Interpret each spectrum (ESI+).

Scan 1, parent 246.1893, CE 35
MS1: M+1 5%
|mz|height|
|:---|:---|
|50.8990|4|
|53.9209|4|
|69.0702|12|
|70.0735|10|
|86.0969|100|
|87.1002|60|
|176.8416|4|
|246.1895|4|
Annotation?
Ion C12H25N2O3+, likely [M+H]+ of C12H24N2O3; structure open. Class: Carboxylic acids and derivatives. What was isolated is the M+1 isotope of that ion. RT 407 s.

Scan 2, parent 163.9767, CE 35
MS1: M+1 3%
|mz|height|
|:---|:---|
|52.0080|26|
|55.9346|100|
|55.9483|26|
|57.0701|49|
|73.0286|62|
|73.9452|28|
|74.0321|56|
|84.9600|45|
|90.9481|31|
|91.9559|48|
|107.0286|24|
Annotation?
Likely inorganic or metal-containing ion. RT 408 s.

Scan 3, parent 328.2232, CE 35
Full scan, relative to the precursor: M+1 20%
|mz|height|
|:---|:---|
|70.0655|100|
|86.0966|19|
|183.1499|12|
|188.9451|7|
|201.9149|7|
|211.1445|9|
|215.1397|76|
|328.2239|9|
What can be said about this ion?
Tentatively CCC(C)C(NC(=O)C1CCCN1C(=O)C(N)C(C)C)C(=O)O or a related isomer (C16H29N3O4, [M+H]+). RT 408 s.
Peaks: 70.0655 = C4H8N+ | 86.0966 = C5H12N+ | 183.1499 = C10H19N2O+ | 211.1445 = C11H19N2O2+ | 215.1397 = C10H19N2O3+ | 328.2239 = precursor
Ranked candidates for C16H29N3O4 [M+H]+: 28% Ile-Pro-Val, CCC(C)C(N)C(=O)N1CCCC1C(=O)NC(C(=O)O)C(C)C | 10% Leu-Pro-Val, CC(C)CC(N)C(=O)N1CCCC1C(=O)NC(C(=O)O)C(C)C | 3% CCC(C)C(NC(=O)C1CCCN1C(=O)C(N)C(C)C)C(=O)O | 59% not listed

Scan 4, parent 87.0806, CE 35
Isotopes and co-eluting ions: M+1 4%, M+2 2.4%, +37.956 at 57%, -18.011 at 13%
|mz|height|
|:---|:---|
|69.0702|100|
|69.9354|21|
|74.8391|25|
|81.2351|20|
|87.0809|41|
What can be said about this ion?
Ion formula C5H11O+; adduct and structure open. This scan alone may not settle the call. RT 408 s.
Peaks: 69.0702 = C5H9+ | 87.0809 = precursor
Ranked candidates for C5H10O [M+H]+: 13% Cyclopentanol, OC1CCCC1 | 7% 2-methyl-3-buten-2-ol, C=CC(C)(C)O | 3% 2-Methyltetrahydrofuran, CC1CCCO1 | 77% not listed

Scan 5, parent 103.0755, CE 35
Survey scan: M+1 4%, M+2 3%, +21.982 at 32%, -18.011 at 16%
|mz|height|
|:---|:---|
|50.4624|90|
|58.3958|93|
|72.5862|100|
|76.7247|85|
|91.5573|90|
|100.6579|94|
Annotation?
Tentative composition C5H11O2+. This scan alone may not settle the call. Much of the strong signal is not assigned to this ion. RT 408 s.

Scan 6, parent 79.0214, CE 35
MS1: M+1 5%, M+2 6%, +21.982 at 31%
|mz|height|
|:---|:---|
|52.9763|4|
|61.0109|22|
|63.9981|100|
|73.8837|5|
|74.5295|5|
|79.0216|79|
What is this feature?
Ion formula C2H7OS+; adduct and structure open. RT 410 s.
Peaks: 61.0109 = C2H5S+ | 79.0216 = precursor
Ranked candidates for C2H6OS [M+H]+: 10% Dimethyl sulfoxide, C[S+](C)[O-] | 3% 2-Mercaptoethanol, OCCS | 87% not listed

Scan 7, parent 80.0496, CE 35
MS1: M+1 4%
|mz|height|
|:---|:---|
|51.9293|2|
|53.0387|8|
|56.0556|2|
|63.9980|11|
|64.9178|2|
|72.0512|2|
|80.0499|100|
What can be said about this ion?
Tentative composition C5H6N+. This scan alone may not settle the call. RT 410 s.

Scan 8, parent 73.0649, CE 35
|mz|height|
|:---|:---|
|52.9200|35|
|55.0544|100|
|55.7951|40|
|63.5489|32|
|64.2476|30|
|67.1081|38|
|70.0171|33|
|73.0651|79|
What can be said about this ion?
Ion formula C4H9O+; adduct and structure open. RT 410 s.

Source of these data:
Organism or sample type: Vibrio cholerae
Mass spectrometer: Thermo Fusion Orbitrap
Method: rp pos
Material: bacterial cells
Strain: N16961 background
Run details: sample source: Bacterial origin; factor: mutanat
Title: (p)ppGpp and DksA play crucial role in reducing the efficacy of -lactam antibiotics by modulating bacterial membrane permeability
